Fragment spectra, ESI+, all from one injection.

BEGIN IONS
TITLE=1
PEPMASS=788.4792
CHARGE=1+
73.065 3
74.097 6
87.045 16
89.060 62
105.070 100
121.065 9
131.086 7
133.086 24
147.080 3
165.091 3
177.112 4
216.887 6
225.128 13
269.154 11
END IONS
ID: Ion C40H70NO14+, likely [M+NH4]+ of C40H66O14; structure open. Elutes at 9.2 min.
Peak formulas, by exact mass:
  87.045 = C4H7O2+
  89.060 = C4H9O2+
  105.070 = C8H9+
  121.065 = C8H9O+
  131.086 = C10H11+
  133.086 = C6H13O3+
  225.128 = C16H17O+
  269.154 = C18H21O2+

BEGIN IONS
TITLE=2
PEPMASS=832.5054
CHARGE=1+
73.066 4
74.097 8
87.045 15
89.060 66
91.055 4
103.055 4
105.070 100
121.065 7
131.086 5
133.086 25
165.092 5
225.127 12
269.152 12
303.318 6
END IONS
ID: Ion C42H74NO15+, likely [M+NH4]+ of C42H70O15; structure open. Elutes at 9.2 min.
Candidates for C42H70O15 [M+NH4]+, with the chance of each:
  OCCOCCOCCOCCOCCOCCOCCOCCOCCOCCOCCOCCOCCOCCOc1ccc(CCc2ccccc2)cc1 (in silico) 0.07
  CC(c1ccccc1)c1ccc(OCCOCCOCCOCCOCCOCCOCCOCCOCCOCCOCCOCCOCCOCCO)cc1 (in silico) 0.03
  something else 0.90
Peak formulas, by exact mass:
  73.066 = C4H9O+
  87.045 = C4H7O2+
  89.060 = C4H9O2+
  105.070 = C8H9+
  121.065 = C8H9O+
  131.086 = C10H11+
  133.086 = C6H13O3+
  165.092 = C10H13O2+
  225.127 = C16H17O+

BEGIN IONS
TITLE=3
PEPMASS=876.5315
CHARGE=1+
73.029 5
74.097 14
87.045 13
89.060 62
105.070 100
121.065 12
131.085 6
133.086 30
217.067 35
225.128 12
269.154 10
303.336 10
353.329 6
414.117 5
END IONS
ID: Ion C44H78NO16+, likely [M+NH4]+ of C44H74O16; structure open. Elutes at 9.2 min.
Peak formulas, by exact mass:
  73.029 = C3H5O2+
  87.045 = C4H7O2+
  89.060 = C4H9O2+
  105.070 = C8H9+
  121.065 = C8H9O+
  131.085 = C10H11+
  133.086 = C6H13O3+
  225.128 = C16H17O+
  269.154 = C18H21O2+

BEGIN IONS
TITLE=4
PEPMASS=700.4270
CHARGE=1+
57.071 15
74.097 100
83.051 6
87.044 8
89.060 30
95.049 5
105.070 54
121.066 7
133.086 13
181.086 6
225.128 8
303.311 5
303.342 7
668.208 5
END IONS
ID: Tentative composition C36H62NO12+. Elutes at 9.2 min.
Peak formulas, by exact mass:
  57.071 = C4H9+
  87.044 = C4H7O2+
  89.060 = C4H9O2+
  95.049 = C6H7O+
  105.070 = C8H9+
  121.066 = C8H9O+
  133.086 = C6H13O3+
  181.086 = C10H13O3+
  225.128 = C16H17O+

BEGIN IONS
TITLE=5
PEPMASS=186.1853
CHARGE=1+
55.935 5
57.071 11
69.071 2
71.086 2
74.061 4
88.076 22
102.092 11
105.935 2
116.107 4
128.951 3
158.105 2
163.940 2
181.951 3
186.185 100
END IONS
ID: [M+H]+ of C11H23NO; probably undecanamide, CCCCCCCCCCC(N)=O or a near isomer. Elutes at 9.2 min.
Candidates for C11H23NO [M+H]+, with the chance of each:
  undecanamide, CCCCCCCCCCC(N)=O 0.72
  something else 0.28
Peak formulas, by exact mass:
  57.071 = C4H9+
  69.071 = C5H9+
  71.086 = C5H11+
  74.061 = C3H8NO+
  88.076 = C4H10NO+ (loss of C7H14)
  102.092 = C5H12NO+ (loss of C6H12)
  116.107 = C6H14NO+ (loss of C5H10)
  186.185 = C11H24NO+ precursor

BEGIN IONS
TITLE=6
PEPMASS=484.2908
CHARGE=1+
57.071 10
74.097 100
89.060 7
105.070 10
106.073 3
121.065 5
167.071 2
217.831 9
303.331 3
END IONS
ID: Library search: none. Ranked ion formulas (unconfirmed): C25H42NO8+ (60% of fragment height). Under C25H42NO8+: fragments: 121.065 C8H9O+, 105.070 C8H9+, 89.060 C4H9O2+, 57.071 C4H9+. Elutes at 9.2 min.

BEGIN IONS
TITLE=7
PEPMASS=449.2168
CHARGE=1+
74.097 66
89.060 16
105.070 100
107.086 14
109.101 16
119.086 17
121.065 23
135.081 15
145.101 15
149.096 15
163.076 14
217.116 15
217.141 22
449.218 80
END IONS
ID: Tentative composition C24H33O8+. Elutes at 9.2 min.
Peak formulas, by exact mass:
  89.060 = C4H9O2+
  105.070 = C8H9+
  107.086 = C8H11+
  109.101 = C8H13+
  119.086 = C9H11+
  121.065 = C8H9O+
  135.081 = C9H11O+
  145.101 = C11H13+
  149.096 = C10H13O+
  163.076 = C10H11O2+
  449.218 = C24H33O8+ precursor

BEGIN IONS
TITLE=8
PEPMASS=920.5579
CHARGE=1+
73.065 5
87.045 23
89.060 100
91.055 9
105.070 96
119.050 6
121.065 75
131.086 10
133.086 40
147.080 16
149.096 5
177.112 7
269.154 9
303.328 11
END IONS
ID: Ion C46H82NO17+, likely [M+NH4]+ of C46H78O17; structure open. Elutes at 9.2 min.
Peak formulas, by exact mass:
  73.065 = C4H9O+
  87.045 = C4H7O2+
  89.060 = C4H9O2+
  91.055 = C7H7+
  105.070 = C8H9+
  119.050 = C8H7O+
  121.065 = C8H9O+
  131.086 = C10H11+
  133.086 = C6H13O3+
  147.080 = C10H11O+
  149.096 = C10H13O+
  177.112 = C8H17O4+
  269.154 = C18H21O2+

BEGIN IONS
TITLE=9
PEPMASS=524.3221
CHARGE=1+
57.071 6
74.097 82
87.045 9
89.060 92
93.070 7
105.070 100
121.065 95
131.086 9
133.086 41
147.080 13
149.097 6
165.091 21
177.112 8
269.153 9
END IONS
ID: Tentative composition C28H46NO8+. Elutes at 9.3 min.
Peak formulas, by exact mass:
  57.071 = C4H9+
  87.045 = C4H7O2+
  93.070 = C7H9+
  105.070 = C8H9+
  121.065 = C8H9O+
  131.086 = C10H11+
  147.080 = C10H11O+
  149.097 = C10H13O+
  165.091 = C10H13O2+

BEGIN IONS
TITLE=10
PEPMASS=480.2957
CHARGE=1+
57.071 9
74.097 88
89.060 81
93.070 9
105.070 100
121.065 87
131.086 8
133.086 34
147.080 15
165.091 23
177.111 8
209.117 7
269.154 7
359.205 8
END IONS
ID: The ion is C26H42NO7+. This scan alone may not settle the call. Elutes at 9.3 min.
Peak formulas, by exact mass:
  57.071 = C4H9+
  93.070 = C7H9+
  105.070 = C8H9+
  121.065 = C8H9O+
  131.086 = C10H11+
  147.080 = C10H11O+
  165.091 = C10H13O2+
  209.117 = C12H17O3+

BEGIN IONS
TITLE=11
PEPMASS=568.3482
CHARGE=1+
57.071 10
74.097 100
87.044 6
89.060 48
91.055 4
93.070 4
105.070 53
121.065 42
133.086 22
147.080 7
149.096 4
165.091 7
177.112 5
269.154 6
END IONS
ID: The ion is C30H50NO9+. This scan alone may not settle the call. Elutes at 9.3 min.
Peak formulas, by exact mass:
  57.071 = C4H9+
  87.044 = C4H7O2+
  89.060 = C4H9O2+
  93.070 = C7H9+
  105.070 = C8H9+
  121.065 = C8H9O+
  133.086 = C6H13O3+
  147.080 = C10H11O+
  149.096 = C10H13O+
  165.091 = C10H13O2+
  177.112 = C8H17O4+
  269.154 = C18H21O2+

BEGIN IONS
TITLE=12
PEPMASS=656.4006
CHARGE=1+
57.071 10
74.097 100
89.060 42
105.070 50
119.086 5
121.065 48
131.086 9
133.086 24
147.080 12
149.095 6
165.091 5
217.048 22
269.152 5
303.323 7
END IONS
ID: The ion is C34H58NO11+. This scan alone may not settle the call. Elutes at 9.3 min.
Peak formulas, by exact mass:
  57.071 = C4H9+
  89.060 = C4H9O2+
  105.070 = C8H9+
  119.086 = C9H11+
  121.065 = C8H9O+
  131.086 = C10H11+
  133.086 = C6H13O3+
  147.080 = C10H11O+
  149.095 = C10H13O+
  165.091 = C10H13O2+

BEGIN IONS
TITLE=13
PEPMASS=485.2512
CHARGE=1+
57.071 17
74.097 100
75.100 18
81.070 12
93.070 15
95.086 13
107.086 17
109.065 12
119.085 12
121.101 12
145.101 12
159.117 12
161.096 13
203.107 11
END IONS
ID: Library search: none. Formula: undetermined. Fragments with one fitting formula: 145.101 C11H13+, 121.101 C9H13+, 119.085 C9H11+, 109.065 C7H9O+, 107.086 C8H11+, 95.086 C7H11+, 93.070 C7H9+, 81.070 C6H9+, 74.097 C4H12N+. Elutes at 9.3 min.

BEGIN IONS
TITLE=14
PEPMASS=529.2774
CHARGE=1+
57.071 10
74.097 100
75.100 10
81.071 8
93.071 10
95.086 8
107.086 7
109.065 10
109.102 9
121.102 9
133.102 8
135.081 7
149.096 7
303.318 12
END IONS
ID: Tentative composition C28H42NaO8+. Another ion of the same compound would help confirm this. Much of the strong signal is not assigned to this ion. Elutes at 9.3 min.

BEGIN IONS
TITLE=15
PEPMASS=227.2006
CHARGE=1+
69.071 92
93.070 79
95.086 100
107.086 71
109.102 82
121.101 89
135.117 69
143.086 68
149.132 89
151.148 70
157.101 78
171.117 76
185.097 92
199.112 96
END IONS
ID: The ion is C14H27O2+. Elutes at 9.3 min.

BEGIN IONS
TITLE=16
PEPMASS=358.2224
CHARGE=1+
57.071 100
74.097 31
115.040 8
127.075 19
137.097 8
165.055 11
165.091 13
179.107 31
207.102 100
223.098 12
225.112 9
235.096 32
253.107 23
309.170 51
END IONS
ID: The ion is C18H32NO6+. Elutes at 9.3 min.
Peak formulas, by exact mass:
  57.071 = C4H9+
  115.040 = C5H7O3+
  127.075 = C7H11O2+
  137.097 = C9H13O+
  165.055 = C9H9O3+
  165.091 = C10H13O2+
  179.107 = C11H15O2+
  225.112 = C12H17O4+
  309.170 = C17H25O5+ (loss of CH7NO)

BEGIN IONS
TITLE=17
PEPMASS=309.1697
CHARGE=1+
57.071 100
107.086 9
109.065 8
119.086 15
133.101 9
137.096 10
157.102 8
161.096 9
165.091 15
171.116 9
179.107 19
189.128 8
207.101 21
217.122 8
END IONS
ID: Ion C17H25O5+, likely [M+H]+ of C17H24O5; structure open. Elutes at 9.3 min.
Peak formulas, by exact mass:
  57.071 = C4H9+
  107.086 = C8H11+
  109.065 = C7H9O+
  119.086 = C9H11+
  133.101 = C10H13+
  137.096 = C9H13O+
  157.102 = C12H13+
  161.096 = C11H13O+
  165.091 = C10H13O2+
  171.116 = C13H15+
  179.107 = C11H15O2+
  189.128 = C13H17O+
  217.122 = C14H17O2+ (loss of C3H8O3)

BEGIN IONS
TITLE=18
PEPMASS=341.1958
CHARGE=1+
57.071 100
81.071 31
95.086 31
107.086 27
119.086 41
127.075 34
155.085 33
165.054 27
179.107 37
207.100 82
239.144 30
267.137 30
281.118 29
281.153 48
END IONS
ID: Tentative composition C18H29O6+. Elutes at 9.3 min.
Peak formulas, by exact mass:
  57.071 = C4H9+
  81.071 = C6H9+
  95.086 = C7H11+
  107.086 = C8H11+
  119.086 = C9H11+
  127.075 = C7H11O2+
  155.085 = C12H11+
  165.054 = C9H9O3+
  179.107 = C11H15O2+
  239.144 = C17H19O+

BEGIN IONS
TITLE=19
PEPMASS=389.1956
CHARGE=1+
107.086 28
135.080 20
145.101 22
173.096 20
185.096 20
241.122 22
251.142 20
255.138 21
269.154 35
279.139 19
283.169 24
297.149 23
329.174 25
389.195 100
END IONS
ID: [M+H]+ of C22H28O6, probably Quassin, COC1=CC(C)C2CC3OC(=O)CC4C(C)=C(OC)C(=O)C(C2(C)C1=O)C34C. Elutes at 9.4 min.
Candidates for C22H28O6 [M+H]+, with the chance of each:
  Quassin, COC1=CC(C)C2CC3OC(=O)CC4C(C)=C(OC)C(=O)C(C2(C)C1=O)C34C 0.80
  COC1=CC(C)C2CC3OC(=O)C=C4C(C)C5OCOC5C(C43C)C2(C)C1=O 0.04
  something else 0.16
Peak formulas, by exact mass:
  107.086 = C8H11+
  135.080 = C9H11O+
  145.101 = C11H13+
  173.096 = C12H13O+
  185.096 = C13H13O+
  241.122 = C16H17O2+
  255.138 = C17H19O2+
  269.154 = C18H21O2+
  279.139 = C19H19O2+
  283.169 = C19H23O2+
  297.149 = C19H21O3+ (loss of C3H8O3)
  389.195 = C22H29O6+ precursor

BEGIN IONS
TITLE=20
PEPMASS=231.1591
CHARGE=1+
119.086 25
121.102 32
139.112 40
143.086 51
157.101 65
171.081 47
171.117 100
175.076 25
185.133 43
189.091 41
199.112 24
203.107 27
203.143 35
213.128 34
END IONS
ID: The ion is C12H23O4+. Another ion of the same compound would help confirm this. Elutes at 9.4 min.

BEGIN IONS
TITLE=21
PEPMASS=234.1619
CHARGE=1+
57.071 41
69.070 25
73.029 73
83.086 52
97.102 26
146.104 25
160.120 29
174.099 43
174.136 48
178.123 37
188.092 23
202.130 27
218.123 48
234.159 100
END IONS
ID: Tentative composition C12H25ClNO+. This scan alone may not settle the call. Elutes at 9.4 min.

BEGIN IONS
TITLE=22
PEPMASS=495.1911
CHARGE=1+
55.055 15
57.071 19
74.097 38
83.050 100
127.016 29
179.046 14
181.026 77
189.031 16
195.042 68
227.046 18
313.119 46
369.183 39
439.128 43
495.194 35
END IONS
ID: Reads as metal adduct ion. This scan alone may not settle the call. Elutes at 9.4 min.

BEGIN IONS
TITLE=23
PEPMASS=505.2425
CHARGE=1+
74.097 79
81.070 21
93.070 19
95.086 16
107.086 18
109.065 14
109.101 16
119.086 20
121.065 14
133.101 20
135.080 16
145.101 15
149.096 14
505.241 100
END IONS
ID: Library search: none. Formula: undetermined. Fragments with one fitting formula: 149.096 C10H13O+, 121.065 C8H9O+, 119.086 C9H11+, 109.101 C8H13+, 109.065 C7H9O+, 107.086 C8H11+, 95.086 C7H11+, 93.070 C7H9+, 81.070 C6H9+, 74.097 C4H12N+. Elutes at 9.4 min.

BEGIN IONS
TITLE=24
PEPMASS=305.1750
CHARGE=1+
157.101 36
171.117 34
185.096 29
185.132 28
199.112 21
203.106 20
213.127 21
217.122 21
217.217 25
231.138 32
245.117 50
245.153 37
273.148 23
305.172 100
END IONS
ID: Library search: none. Formula: undetermined. Fragments with one fitting formula: 171.117 C13H15+, 157.101 C12H13+. Elutes at 9.4 min.

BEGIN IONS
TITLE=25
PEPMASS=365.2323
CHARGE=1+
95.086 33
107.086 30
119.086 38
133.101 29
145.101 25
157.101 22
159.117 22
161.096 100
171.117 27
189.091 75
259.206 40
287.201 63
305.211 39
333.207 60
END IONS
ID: Ion C21H33O5+, likely [M+H]+ of C21H32O5; structure open. Elutes at 9.5 min.
Peak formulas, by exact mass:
  95.086 = C7H11+
  107.086 = C8H11+
  119.086 = C9H11+
  133.101 = C10H13+
  145.101 = C11H13+
  157.101 = C12H13+
  159.117 = C12H15+
  161.096 = C11H13O+
  171.117 = C13H15+
  189.091 = C12H13O2+
  259.206 = C18H27O+
  287.201 = C19H27O2+ (loss of C2H6O3)
  305.211 = C19H29O3+ (loss of C2H4O2)
  333.207 = C20H29O4+ (loss of CH4O)

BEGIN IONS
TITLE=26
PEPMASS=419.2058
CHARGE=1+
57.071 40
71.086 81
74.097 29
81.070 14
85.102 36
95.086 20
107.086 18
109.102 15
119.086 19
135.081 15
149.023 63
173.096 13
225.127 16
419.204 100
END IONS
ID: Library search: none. Formula: undetermined. Fragments with one fitting formula: 173.096 C12H13O+, 149.023 C8H5O3+, 135.081 C9H11O+, 119.086 C9H11+, 109.102 C8H13+, 107.086 C8H11+, 95.086 C7H11+, 85.102 C6H13+, 81.070 C6H9+, 74.097 C4H12N+. Elutes at 9.5 min.

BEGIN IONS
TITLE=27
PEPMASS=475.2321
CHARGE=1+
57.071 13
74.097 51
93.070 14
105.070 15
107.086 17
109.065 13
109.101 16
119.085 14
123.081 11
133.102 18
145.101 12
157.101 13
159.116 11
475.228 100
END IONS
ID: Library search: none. Formula: undetermined. Fragments with one fitting formula: 145.101 C11H13+, 133.102 C10H13+, 123.081 C8H11O+, 119.085 C9H11+, 109.101 C8H13+, 109.065 C7H9O+, 107.086 C8H11+, 105.070 C8H9+, 93.070 C7H9+, 74.097 C4H12N+. Elutes at 9.5 min.

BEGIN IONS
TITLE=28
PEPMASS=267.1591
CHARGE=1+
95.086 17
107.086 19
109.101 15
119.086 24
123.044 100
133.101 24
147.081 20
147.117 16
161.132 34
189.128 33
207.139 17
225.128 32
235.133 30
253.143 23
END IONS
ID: Ion C15H23O4+, likely [M+H]+ of C15H22O4; structure open. Elutes at 9.5 min.
Peak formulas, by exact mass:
  95.086 = C7H11+
  107.086 = C8H11+
  109.101 = C8H13+
  119.086 = C9H11+
  123.044 = C7H7O2+
  133.101 = C10H13+
  147.081 = C10H11O+
  147.117 = C11H15+
  161.132 = C12H17+
  189.128 = C13H17O+ (loss of C2H6O3)
  207.139 = C13H19O2+ (loss of C2H4O2)
  235.133 = C14H19O3+ (loss of CH4O)

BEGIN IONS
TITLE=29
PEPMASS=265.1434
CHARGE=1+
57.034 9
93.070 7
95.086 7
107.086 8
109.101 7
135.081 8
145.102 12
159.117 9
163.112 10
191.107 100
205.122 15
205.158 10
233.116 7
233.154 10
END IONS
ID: Ion C15H21O4+, likely [M+H]+ of C15H20O4; structure open. Elutes at 9.6 min.
Peak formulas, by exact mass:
  57.034 = C3H5O+
  93.070 = C7H9+
  95.086 = C7H11+
  107.086 = C8H11+
  109.101 = C8H13+
  135.081 = C9H11O+
  145.102 = C11H13+
  159.117 = C12H15+
  163.112 = C11H15O+
  191.107 = C12H15O2+ (loss of C3H6O2)
  205.122 = C13H17O2+ (loss of C2H4O2)

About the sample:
Source given for the study: environmental samples
Mass spectrometer: Q Exactive HF
Preparation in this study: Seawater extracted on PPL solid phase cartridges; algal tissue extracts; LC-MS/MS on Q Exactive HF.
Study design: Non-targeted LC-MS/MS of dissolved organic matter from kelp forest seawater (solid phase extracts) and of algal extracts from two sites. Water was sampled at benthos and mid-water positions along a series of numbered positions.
Extract: PPL solid phase extraction
Material: seawater dissolved organic matter
Setting: kelp forest site 1
Water position: Benthos
Title: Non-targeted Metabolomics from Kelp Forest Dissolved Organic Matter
